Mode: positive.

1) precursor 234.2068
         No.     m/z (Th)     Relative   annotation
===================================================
           1       96.081           39
           2       98.096          219 C6H12N+ (loss of C6H16O3)
           3      112.076          128 C6H10NO+ (loss of C6H18O2)
           4      114.091           89 C6H12NO+ (loss of C6H16O2)
           5      116.107          103 C6H14NO+ (loss of C6H14O2)
           6      138.128           34
           7      154.123          415 C9H16NO+ (loss of C3H12O2)
           8      156.138          347 C9H18NO+ (loss of C3H10O2)
           9      172.133           83 C9H18NO2+ (loss of C3H10O)
          10      174.149          884 C9H20NO2+ (loss of C3H8O)
          11      216.103           58
          12      216.160         1000
          13      216.195           40
          14      234.206          888 C12H28NO3+ (precursor)
Interpretation: Ion formula C12H28NO3+; adduct and structure open. A better scan would help confirm this. Confidence 0.96. It comes off at 43 s.

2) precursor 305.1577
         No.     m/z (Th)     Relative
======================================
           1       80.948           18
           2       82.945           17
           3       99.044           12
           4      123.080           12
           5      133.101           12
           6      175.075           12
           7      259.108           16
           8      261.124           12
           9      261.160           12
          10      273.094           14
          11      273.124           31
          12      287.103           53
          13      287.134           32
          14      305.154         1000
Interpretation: Small ions: 133.101 C10H13+, 123.080 C8H11O+, 99.044 C5H7O2+. It comes off at 44 s.

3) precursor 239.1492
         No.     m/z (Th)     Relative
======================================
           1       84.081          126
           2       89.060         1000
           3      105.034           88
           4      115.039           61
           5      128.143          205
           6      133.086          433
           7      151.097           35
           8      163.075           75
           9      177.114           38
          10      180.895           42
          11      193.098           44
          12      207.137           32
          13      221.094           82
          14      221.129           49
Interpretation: Small ions: 133.086 C6H13O3+, 128.143 C8H18N+, 89.060 C4H9O2+, 84.081 C5H10N+. Often a marker: 133.086 (polyethylene glycol unit), 89.060 (polyethylene glycol unit); isomers are possible. It comes off at 42 s.

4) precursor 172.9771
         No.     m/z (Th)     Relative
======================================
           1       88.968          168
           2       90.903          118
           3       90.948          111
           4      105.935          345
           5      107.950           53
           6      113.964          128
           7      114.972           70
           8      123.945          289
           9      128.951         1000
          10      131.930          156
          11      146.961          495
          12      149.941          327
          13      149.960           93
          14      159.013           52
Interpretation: Likely inorganic or metal-containing ion. Confidence 0.80. It comes off at 49 s.

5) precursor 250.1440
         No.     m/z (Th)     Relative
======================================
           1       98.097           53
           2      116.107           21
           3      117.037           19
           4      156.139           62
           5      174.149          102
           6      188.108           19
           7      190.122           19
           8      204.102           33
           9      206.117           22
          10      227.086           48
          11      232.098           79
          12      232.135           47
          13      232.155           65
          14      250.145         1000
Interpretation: Tentative composition C14H20NO3+. It comes off at 40 s.

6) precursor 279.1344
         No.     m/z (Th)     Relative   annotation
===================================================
           1      147.092           54 C9H11N2+ (loss of C5H8O4)
           2      149.024           47 C8H5O3+ (loss of C6H14N2O)
           3      156.139           31
           4      163.087           40 C9H11N2O+ (loss of C5H8O3)
           5      174.149           48
           6      199.149           25
           7      233.131           39
           8      235.145           34 C13H19N2O2+ (loss of CO2)
           9      243.175           41
          10      247.109           67 C13H15N2O3+ (loss of CH4O)
          11      261.088           71
          12      261.124          171 C14H17N2O3+ (loss of H2O)
          13      262.108           27 C14H16NO4+ (loss of NH3)
          14      279.135         1000 C14H19N2O4+ (precursor)
Interpretation: Ion C14H19N2O4+, likely [M+H]+ of C14H18N2O4; structure open. Confidence 0.82. It comes off at 43 s.

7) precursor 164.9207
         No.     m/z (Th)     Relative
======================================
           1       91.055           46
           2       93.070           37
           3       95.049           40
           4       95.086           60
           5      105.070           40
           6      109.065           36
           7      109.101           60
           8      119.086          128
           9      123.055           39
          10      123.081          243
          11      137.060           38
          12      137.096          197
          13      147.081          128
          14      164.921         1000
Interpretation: Unassigned. It comes off at 46 s.

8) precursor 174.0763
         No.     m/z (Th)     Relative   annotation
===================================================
           1       86.060          148 C4H8NO+ (loss of C3H4O3)
           2       88.076           94 C4H10NO+ (loss of C3H2O3)
           3       96.044          184 C5H6NO+ (loss of C2H6O3)
           4       98.096          344
           5      100.039          112 C4H6NO2+ (loss of C3H6O2)
           6      114.055          248 C5H8NO2+ (loss of C2H4O2)
           7      114.091          267
           8      116.107           91
           9      128.071          917 C6H10NO2+ (loss of CH2O2)
          10      132.066          588 C5H10NO3+ (loss of C2H2O)
          11      142.050          168 C6H8NO3+ (loss of CH4O)
          12      156.066          255 C7H10NO3+ (loss of H2O)
          13      156.138         1000
          14      174.076          122 C7H12NO4+ (precursor)
Interpretation: Ion C7H12NO4+, likely [M+H]+ of C7H11NO4; structure open. Confidence 0.86. It comes off at 54 s.

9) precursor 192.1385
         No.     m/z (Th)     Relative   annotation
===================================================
           1       91.054           26
           2       98.096          137 C6H12N+ (loss of C6H6O)
           3      100.076           55 C5H10NO+ (loss of C7H8)
           4      109.065           26
           5      114.092           21
           6      116.107           77 C6H14NO+ (loss of C6H4)
           7      118.086           20
           8      119.049          881 C8H7O+ (loss of C4H11N)
           9      133.065           26
          10      156.139          102
          11      169.046           39
          12      174.090           26
          13      174.149          382
          14      192.139         1000 C12H18NO+ (precursor)
Interpretation: [M+H]+ of C12H17NO; a weak lead is DEET, CCN(CC)C(=O)c1cccc(C)c1 or something close to it. Confidence 0.58. It comes off at 45 s.
Possible structures for C12H17NO [M+H]+ (probability): 0.39 DEET, CCN(CC)C(=O)c1cccc(C)c1; 0.08 N,N-diethyl-4-methylbenzamide, CCN(CC)C(=O)c1ccc(C)cc1; 0.53 something else

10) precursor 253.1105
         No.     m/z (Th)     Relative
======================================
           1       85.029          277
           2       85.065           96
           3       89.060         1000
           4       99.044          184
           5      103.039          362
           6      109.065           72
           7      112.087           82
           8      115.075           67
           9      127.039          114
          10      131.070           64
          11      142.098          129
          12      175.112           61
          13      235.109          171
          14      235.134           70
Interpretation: Ranked ion formulas (unconfirmed): C10H21O5S+ 0.12. Small ions: 142.098 C6H12N3O+, 131.070 C6H11O3+, 115.075 C6H11O2+, 112.087 C5H10N3+, 109.065 C7H9O+, 103.039 C4H7O3+, 89.060 C4H9O2+, 85.065 C5H9O+. Often a marker: 89.060 (polyethylene glycol unit); isomers are possible. It comes off at 56 s.

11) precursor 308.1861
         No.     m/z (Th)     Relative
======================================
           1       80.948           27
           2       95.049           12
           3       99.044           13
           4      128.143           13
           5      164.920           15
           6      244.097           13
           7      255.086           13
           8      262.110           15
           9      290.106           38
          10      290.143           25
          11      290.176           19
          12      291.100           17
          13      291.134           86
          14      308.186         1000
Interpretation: Ion formula C17H26NO4+; adduct and structure open. A better scan would help confirm this. It comes off at 43 s.

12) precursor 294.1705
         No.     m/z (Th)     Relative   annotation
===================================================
           1       80.948           31
           2       85.029           21    C4H5O2+
           3       99.044           38 C5H7O2+ (loss of C11H17NO2)
           4      111.044           22 C6H7O2+ (loss of C10H17NO2)
           5      128.144           19 C8H18N+ (loss of C8H6O4)
           6      129.147           24
           7      230.118           30 C14H16NO2+ (loss of C2H8O2)
           8      248.092           21
           9      250.165           18
          10      258.114           21
          11      276.089           26
          12      276.126           53
          13      277.118           62
          14      294.171         1000 C16H24NO4+ (precursor)
Interpretation: Ion formula C16H24NO4+; adduct and structure open. A better scan would help confirm this. Confidence 0.95. It comes off at 45 s.

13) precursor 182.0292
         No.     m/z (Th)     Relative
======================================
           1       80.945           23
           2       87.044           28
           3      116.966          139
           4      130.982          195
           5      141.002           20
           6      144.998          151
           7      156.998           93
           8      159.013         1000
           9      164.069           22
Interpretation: Likely inorganic or metal-containing ion. A better scan would help confirm this. Confidence 0.78. It comes off at 53 s.

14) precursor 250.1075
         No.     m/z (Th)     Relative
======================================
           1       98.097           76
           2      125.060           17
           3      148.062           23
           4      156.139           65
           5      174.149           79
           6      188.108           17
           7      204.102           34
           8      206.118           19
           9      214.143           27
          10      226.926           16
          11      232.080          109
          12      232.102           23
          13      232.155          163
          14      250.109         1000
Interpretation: Ion formula C13H16NO4+; adduct and structure open. A better scan would help confirm this. It comes off at 56 s.

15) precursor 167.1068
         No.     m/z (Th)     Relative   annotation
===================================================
           1       79.054          204 C6H7+ (loss of C4H8O2)
           2       83.061          218
           3       84.960          880
           4       85.065          391 C5H9O+ (loss of C5H6O)
           5       93.070          292 C7H9+ (loss of C3H6O2)
           6      102.970          226
           7      107.086         1000 C8H11+ (loss of C2H4O2)
           8      109.065          541 C7H9O+ (loss of C3H6O)
           9      121.101          355
          10      125.071          637
          11      125.096          221 C8H13O+ (loss of C2H2O)
          12      139.087          224
          13      149.096          583 C10H13O+ (loss of H2O)
          14      167.106          539 C10H15O2+ (precursor)
Interpretation: Ion C10H15O2+, likely [M+H]+ of C10H14O2; structure open. Confidence 0.78. It comes off at 48 s.

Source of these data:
Source given for the study: environmental samples
Instrument: Q Exactive
Study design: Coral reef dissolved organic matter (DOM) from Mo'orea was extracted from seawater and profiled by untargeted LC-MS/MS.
Material: seawater DOM (PPL extract)
Setting: coral reef, Mo'orea
Method: Q Exactive LC-MS/MS, PPL extract
Dataset: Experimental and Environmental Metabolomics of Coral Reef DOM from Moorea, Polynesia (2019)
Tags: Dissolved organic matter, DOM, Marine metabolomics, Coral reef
